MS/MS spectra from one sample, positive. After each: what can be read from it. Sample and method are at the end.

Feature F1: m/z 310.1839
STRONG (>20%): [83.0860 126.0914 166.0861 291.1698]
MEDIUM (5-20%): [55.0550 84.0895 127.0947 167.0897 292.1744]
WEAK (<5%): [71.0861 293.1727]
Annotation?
Neutral losses: H2O to 292.1744. Small ions: 126.0914 C7H12NO+, 83.0860 C6H11+. Retention time: 186 s.

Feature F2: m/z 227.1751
STRONG (>20%): [86.0969 [C5H12N+ loss of C7H11NO2] 130.0653]
MEDIUM (5-20%): [69.9306 103.0667 120.1157 129.0988 171.0809 199.1794 227.1786]
WEAK (<5%): [55.0550 [C4H7+ loss of C8H16N2O2]]
Identity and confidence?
Ion formula C12H23N2O2+; adduct and structure open. Retention time: 189 s.
Candidates, with the chance of each: 0.30 Leucylleucine, CC(C)CC(N)C(=O)NC(CC(C)C)C(=O)O as [M+H-H2O]+; 0.09 Cyclo(L-leucyl-leucyl), CC(C)CC1NC(=O)C(CC(C)C)NC1=O as [M+H]+; 0.61 something else

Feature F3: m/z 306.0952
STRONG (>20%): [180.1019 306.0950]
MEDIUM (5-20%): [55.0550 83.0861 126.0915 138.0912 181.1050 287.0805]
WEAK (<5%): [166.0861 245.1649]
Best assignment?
Small ions: 138.0912 C8H12NO+, 126.0915 C7H12NO+, 83.0861 C6H11+. Retention time: 220 s.

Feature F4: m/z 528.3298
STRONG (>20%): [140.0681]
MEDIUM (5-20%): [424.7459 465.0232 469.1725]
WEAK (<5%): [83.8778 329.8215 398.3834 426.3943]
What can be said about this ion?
No confident match or formula. Retention time: 332 s.

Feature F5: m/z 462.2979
STRONG (>20%): [81.0704 [C6H9+] 95.0859 [C7H11+] 107.0860 [C8H11+] 109.1014 [C8H13+] 290.2839 [C20H36N+ loss of C3H9O6P] 308.2939 [C20H38NO+ loss of C3H7O5P] 444.2873 [C23H43NO5P+ loss of H2O] 462.2981 [C23H45NO6P+ (precursor)]]
MEDIUM (5-20%): [67.0549 [C5H7+] 93.0703 [C7H9+] 119.0856 [C9H11+] 121.1010 [C9H13+] 291.2876 388.2604 [C20H39NO4P+ loss of C3H6O2]]
What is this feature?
Probably LPE O-18:3, C23H44NO6P, as [M+H]+. Retention time: 368 s.

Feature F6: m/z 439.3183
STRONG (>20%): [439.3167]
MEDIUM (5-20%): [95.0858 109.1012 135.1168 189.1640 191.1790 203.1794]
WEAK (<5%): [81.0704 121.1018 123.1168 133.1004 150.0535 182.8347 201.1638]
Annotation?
Tentative formulas, best first: C22H48O6P+ 0.66. If right, neutral C22H47O6P, [M+H]+. Assuming C22H48O6P+: peaks explained: 203.1794 C15H23+, 201.1638 C15H21+, 191.1790 C14H23+, 189.1640 C14H21+, 135.1168 C10H15+, 133.1004 C10H13+, 123.1168 C9H15+, 121.1018 C9H13+, 109.1012 C8H13+, 95.0858 C7H11+, 81.0704 C6H9+. Retention time: 459 s.

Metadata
Species: Rattus norvegicus
Instrument: Q Exactive
Strain: Sprague Dawley
Sleep: ad libitum
Latitude and longitude as deposited: 42.06 N, 87.67 W
Material: feces
Treatment: control diet
Method: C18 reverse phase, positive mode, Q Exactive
Extract: methanol-water methanol-water (1:1)
Time: time point 3
Project: ONR Primary - Stool and Plasma
